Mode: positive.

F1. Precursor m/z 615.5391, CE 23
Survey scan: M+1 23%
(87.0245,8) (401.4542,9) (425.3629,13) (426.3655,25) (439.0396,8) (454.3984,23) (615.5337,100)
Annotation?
Tentative composition C36H72NO6+. What was isolated is the M+1 isotope of that ion. Elutes at 9.1 min.

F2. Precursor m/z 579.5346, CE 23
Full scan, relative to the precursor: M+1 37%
(71.0856,32)(C5H11+) (121.0145,34) (325.2736,100)(C20H37O3+) (339.2901,30)(C21H39O3+) (563.5378,48)
Which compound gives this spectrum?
Tentative composition C37H71O4+. Estimated probability 0.79. Elutes at 9.1 min.

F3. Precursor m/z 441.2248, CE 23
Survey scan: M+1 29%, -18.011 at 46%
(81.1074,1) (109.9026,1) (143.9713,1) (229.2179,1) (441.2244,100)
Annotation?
Tentative composition C24H34NaO6+. Another ion of the same compound would help confirm this. Elutes at 9.1 min.

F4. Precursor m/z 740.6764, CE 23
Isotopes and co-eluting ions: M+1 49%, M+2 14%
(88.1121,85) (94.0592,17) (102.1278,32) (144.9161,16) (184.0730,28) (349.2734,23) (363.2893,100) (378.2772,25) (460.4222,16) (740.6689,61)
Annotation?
Ranked ion formulas (unconfirmed): C45H90NO6+, score 0.85. Assuming C45H90NO6+: peaks explained: 363.2893 C23H39O3+, 349.2734 C22H37O3+. Elutes at 9.1 min.

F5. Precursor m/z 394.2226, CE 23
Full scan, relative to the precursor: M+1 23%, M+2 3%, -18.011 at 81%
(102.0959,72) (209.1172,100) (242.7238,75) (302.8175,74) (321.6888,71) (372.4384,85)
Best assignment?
Tentative composition C21H32NO6+. Another ion of the same compound would help confirm this. Elutes at 9.1 min.

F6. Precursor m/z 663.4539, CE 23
(264.2688,8) (278.2842,11) (380.3527,11) (381.3544,8) (495.2653,27)(C30H40O4P+) (551.3280,89)(C34H48O4P+) (607.3910,100)(C38H56O4P+ loss of C4H8) (608.3950,4) (645.6407,9) (663.4532,38)(C42H64O4P+ (precursor))
Best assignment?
Tentatively Tris(2,4-di-tert-butylphenyl)phosphate, CC(C)(C)c1ccc(OP(=O)(Oc2ccc(C(C)(C)C)cc2C(C)(C)C)Oc2ccc(C(C)(C)C)cc2C(C)(C)C)c(C(C)(C)C)c1 or a related isomer (C42H63O4P, [M+H]+). The call may need more than this one scan. Estimated probability 0.52. The spectrum may be mixed. Elutes at 9.2 min.
Structure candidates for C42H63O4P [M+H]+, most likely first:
- Tris(2,4-di-tert-butylphenyl)phosphate, CC(C)(C)c1ccc(OP(=O)(Oc2ccc(C(C)(C)C)cc2C(C)(C)C)Oc2ccc(C(C)(C)C)cc2C(C)(C)C)c(C(C)(C)C)c1 32%
- tris(3,5-ditert-butylphenyl) phosphate, CC(C)(C)c1cc(OP(=O)(Oc2cc(C(C)(C)C)cc(C(C)(C)C)c2)Oc2cc(C(C)(C)C)cc(C(C)(C)C)c2)cc(C(C)(C)C)c1 5%
- tris(2,4-dibutylphenyl) phosphate, CCCCc1ccc(OP(=O)(Oc2ccc(CCCC)cc2CCCC)Oc2ccc(CCCC)cc2CCCC)c(CCCC)c1 4%
- tris(2,6-ditert-butylphenyl) phosphate, CC(C)(C)c1cccc(C(C)(C)C)c1OP(=O)(Oc1c(C(C)(C)C)cccc1C(C)(C)C)Oc1c(C(C)(C)C)cccc1C(C)(C)C 3%
- tris[3,5-di(butan-2-yl)phenyl] phosphate, CCC(C)c1cc(OP(=O)(Oc2cc(C(C)CC)cc(C(C)CC)c2)Oc2cc(C(C)CC)cc(C(C)CC)c2)cc(C(C)CC)c1 3%
- none of these 53%

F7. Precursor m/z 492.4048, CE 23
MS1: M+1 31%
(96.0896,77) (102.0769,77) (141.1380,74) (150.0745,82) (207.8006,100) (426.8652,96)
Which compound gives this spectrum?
Tentative composition C30H54NO4+. A better scan would help confirm this. Some main peaks are unassigned, so the spectrum may be mixed. Elutes at 9.2 min.

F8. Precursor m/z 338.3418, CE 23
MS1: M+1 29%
(57.0698,2)(C4H9+) (83.0854,2)(C6H11+) (95.0854,1)(C7H11+) (111.1168,2)(C8H15+) (114.0908,2)(C6H12NO+) (135.1171,2)(C10H15+) (163.1486,2)(C12H19+) (303.3048,8)(C22H39+ loss of H2O + NH3) (321.3151,14)(C22H41O+ loss of NH3) (338.3417,100)(C22H44NO+ (precursor))
Best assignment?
A weak lead: FA 22:1 amide, C22H43NO, [M+H]+. Estimated probability 0.67. Elutes at 9.2 min.

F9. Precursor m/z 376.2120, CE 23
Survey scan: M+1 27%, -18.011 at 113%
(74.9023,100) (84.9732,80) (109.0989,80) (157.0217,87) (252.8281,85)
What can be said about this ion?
Tentative composition C21H30NO5+. A better scan would help confirm this. Some main peaks are unassigned, so the spectrum may be mixed. Elutes at 9.2 min.

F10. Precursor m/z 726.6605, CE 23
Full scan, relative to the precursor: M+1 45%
(102.1276,100)(C6H16N+) (105.9262,10) (118.0458,11) (356.3710,12) (410.2358,10) (718.6429,13)
What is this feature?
Tentative composition C44H88NO6+. Estimated probability 0.79. Elutes at 9.2 min.

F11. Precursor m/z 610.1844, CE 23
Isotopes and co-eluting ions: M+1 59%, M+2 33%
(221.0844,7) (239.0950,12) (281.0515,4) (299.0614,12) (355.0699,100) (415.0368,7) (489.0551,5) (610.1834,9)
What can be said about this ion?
Reads as siloxane background ion. Estimated probability 0.95. Elutes at 9.2 min.

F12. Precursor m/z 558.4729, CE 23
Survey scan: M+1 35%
(133.0863,18) (136.8630,11) (183.7893,10) (369.2992,30)(C22H41O4+) (395.7662,13) (397.3314,100)(C24H45O4+) (460.8282,12) (482.1619,12)
What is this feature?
Tentative composition C32H64NO6+. Elutes at 9.2 min.

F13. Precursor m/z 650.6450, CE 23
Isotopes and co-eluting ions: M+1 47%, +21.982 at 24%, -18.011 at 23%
(282.2794,11)(C18H36NO+) (284.2945,7)(C18H38NO+) (302.3057,12)(C18H40NO2+) (614.6248,6)(C42H80NO+ loss of 2 H2O) (632.6335,100)(C42H82NO2+ loss of H2O) (633.6366,7) (650.6531,39)
Identity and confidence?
A weak lead: Cer 42:1;O2, C42H83NO3, [M+H]+. Estimated probability 0.64. Elutes at 9.2 min.

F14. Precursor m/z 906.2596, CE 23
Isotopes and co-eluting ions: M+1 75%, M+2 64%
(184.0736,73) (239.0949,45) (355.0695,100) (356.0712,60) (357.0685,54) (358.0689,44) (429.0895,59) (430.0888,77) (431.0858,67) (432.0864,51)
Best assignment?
Reads as siloxane background ion. A better scan would help confirm this. Estimated probability 0.93. Elutes at 9.3 min.

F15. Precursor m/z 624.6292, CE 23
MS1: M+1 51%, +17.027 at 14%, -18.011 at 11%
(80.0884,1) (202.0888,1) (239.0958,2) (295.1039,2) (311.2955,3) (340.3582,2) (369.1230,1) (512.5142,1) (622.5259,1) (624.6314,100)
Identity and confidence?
Tentative composition C40H82NO3+. Elutes at 9.3 min.

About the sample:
Species: Homo sapiens
Acquired on: Thermo Orbitrap Exploris 240
Material: cultured fibroblast cells
Treatment: HCMV infection (TB40/E-GFP)
Time: 72 hours post infection
Strain: HFF-hTERT fibroblasts
Title: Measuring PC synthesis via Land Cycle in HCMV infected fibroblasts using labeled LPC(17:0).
